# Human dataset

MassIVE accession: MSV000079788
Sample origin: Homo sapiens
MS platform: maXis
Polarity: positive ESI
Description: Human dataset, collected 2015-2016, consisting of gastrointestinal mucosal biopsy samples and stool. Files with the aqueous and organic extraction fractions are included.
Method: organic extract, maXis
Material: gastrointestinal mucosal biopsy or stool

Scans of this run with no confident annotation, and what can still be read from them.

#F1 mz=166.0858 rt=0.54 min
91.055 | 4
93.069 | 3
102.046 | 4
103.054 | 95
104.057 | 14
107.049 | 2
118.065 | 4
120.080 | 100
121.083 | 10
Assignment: [M+H]+ of C9H11NO2; best candidate, uncertain: Phenylalanine, NC(Cc1ccccc1)C(=O)O.
Candidates for C9H11NO2 [M+H]+, with the chance of each: Phenylalanine, NC(Cc1ccccc1)C(=O)O (66%) | other (34%)
Assigned peaks: m/z 120.080 C8H10N+ (loss of CH2O2) | m/z 118.065 C8H8N+ (loss of CH4O2) | m/z 103.054 C8H7+ (loss of CH5NO2)

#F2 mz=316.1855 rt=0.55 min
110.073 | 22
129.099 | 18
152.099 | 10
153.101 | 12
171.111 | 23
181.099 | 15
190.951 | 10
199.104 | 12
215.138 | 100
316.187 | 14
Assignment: Best ion formula, uncertain: C14H26N3O5+.
Assigned peaks: m/z 316.187 C14H26N3O5+ precursor | m/z 215.138 C10H19N2O3+ (loss of C4H7NO2) | m/z 171.111 C8H15N2O2+ (loss of C6H11NO3) | m/z 153.101 C8H13N2O+ (loss of C6H13NO4)

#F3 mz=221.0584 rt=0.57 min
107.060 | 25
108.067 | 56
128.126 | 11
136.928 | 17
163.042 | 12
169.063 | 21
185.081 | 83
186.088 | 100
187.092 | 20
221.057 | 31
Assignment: C10H10ClN4+; most likely C10H9ClN4 as [M+H]+. No structure assigned.
Assigned peaks: m/z 221.057 C10H10ClN4+ precursor | m/z 186.088 C10H10N4+• | m/z 185.081 C10H9N4+ (loss of HCl) | m/z 169.063 C10H7N3+• | m/z 108.067 C6H8N2+• | m/z 107.060 C6H7N2+ (loss of C4H3ClN2)

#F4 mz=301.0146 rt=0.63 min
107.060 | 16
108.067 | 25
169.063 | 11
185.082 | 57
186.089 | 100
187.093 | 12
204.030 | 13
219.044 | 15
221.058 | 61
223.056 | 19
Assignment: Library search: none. Formula candidates: C10H10ClN4O3S+ 0.17. Losses from the precursor: SO3 to 221.058.

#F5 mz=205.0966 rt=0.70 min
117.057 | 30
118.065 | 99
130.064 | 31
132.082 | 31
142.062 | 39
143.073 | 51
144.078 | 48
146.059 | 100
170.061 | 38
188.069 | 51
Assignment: The ion is C11H13N2O2+.

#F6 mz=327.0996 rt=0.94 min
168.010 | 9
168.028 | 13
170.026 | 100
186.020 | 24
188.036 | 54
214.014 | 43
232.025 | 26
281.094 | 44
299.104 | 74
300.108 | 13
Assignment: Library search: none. No formula scored well. Losses from the precursor: CO to 299.104, CH2O2 to 281.094.

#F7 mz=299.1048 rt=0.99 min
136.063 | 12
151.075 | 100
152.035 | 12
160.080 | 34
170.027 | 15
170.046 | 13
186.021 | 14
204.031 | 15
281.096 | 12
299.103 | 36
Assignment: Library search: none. No formula scored well.

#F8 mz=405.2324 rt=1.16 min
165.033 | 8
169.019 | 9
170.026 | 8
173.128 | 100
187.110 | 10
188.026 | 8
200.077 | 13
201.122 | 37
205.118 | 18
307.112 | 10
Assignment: Best ion formula, uncertain: C17H33N4O7+.
Assigned peaks: m/z 205.118 C8H17N2O4+ | m/z 201.122 C9H17N2O3+ | m/z 187.110 C13H15O+ | m/z 173.128 C8H17N2O2+
